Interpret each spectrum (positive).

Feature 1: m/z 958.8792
large (> 20 %):
102.1279 [C6H16N+]
small (≤ 20 %):
155.8718	184.0735	326.2416	359.9698	455.3784	474.8311	546.6661
Annotation: Ion formula probably C61H116NO6+.

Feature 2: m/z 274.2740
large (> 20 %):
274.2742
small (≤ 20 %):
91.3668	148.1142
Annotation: Ion formula C16H36NO2+; adduct and structure open. This scan alone may not settle the call.

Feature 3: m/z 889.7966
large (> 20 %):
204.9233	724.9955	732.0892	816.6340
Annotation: Ion formula C55H105N2O6+; adduct and structure open. This ion alone may not settle the call. Much of the strong signal is not assigned to this ion.

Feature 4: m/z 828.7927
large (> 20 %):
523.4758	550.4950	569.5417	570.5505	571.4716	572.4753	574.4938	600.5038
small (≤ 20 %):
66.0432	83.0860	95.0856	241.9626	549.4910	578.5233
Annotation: Small ions: 95.0856 C7H11+, 83.0860 C6H11+.

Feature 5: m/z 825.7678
large (> 20 %):
79.9488	125.8855	152.0316	279.2036	376.0656	395.9396	459.4551	524.4679 [C32H62NO4+]	550.4953	551.4938	552.4980 [C34H66NO4+]	553.5089	554.5160 [C34H68NO4+]
Annotation: Ion formula probably C50H101N2O6+.

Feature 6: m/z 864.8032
large (> 20 %):
60.0812
small (≤ 20 %):
88.1125	117.0920 [C6H13O2+]	231.8064	281.1854	394.6728	542.5094
Annotation: Ion formula probably C54H106NO6+.

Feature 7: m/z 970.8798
large (> 20 %):
88.1123
small (≤ 20 %):
116.8836	150.0194 [C7H4NO3+]	153.0268	542.4613	593.1898	604.0873
Annotation: Ion formula probably C62H116NO6+.

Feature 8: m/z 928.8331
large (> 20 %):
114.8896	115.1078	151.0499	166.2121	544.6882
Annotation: Ion formula probably C59H110NO6+. Much of the strong signal is not assigned to this ion.

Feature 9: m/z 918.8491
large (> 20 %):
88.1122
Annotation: Ion formula probably C58H112NO6+. Class: Glycerolipids.

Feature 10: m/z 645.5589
large (> 20 %):
89.0598	277.2137 [C16H30NaO2+]	645.5569 [C43H74NaO2+ (precursor)]
small (≤ 20 %):
59.0497 [C3H7O+]	82.9487	133.0859	134.0897	177.1117	250.1706	405.3143 [C27H42NaO+]	524.4291	527.2750
Annotation: Tentatively the lipid CE 16:1 (C43H74O2, [M+Na]+).

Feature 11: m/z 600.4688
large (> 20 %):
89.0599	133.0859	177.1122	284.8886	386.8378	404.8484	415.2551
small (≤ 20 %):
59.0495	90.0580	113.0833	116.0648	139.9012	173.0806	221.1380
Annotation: [M+NH4]+ of C30H62O10; probably Polidocanol, CCCCCCCCCCCCOCCOCCOCCOCCOCCOCCOCCOCCOCCO or a near isomer. Much of the strong signal is not assigned to this ion.

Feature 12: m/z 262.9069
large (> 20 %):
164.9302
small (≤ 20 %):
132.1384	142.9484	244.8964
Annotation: Likely inorganic or metal-containing ion.

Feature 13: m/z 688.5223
large (> 20 %):
89.0598 [C4H9O2+]	133.0859 [C6H13O3+]	177.1126 [C8H17O4+]
small (≤ 20 %):
51.9806	87.0441 [C4H7O2+]	156.9229	220.0504	351.7180	393.7191	495.4130	503.3074 [C22H47O12+]	635.8882
Annotation: Likely formula C34H70O12 ([M+NH4]+, ion C34H74NO12+). Class: Organooxygen compounds.
Candidates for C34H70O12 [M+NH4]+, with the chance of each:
- CCCCCCCCCCCCOCCOCCOCCOCCOCCOCCOCCOCCOCCOCCOCCO 0.36
- CCCCCCCCCCC(C)OCCOCCOCCOCCOCCOCCOCCOCCOCCOCCOCCO (in silico) 0.04
- none of these 0.60

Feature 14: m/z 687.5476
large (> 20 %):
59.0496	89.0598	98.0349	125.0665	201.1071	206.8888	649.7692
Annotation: Ion formula C45H76KO2+; adduct and structure open. This ion alone may not settle the call. Much of the strong signal is not assigned to this ion.

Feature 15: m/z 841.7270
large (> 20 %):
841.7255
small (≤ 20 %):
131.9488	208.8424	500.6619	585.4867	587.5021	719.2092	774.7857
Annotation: Ion formula C52H98NaO6+; adduct and structure open. This ion alone may not settle the call.

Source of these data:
Organism: Homo sapiens
Mass spectrometer: Thermo Q Exactive Orbitrap
Extract: butanol-methanol 1:1
Genotype: THEM6 knockout 1 (CRISPR)
Strain: 22Rv1
Material: prostate cancer cells
Sample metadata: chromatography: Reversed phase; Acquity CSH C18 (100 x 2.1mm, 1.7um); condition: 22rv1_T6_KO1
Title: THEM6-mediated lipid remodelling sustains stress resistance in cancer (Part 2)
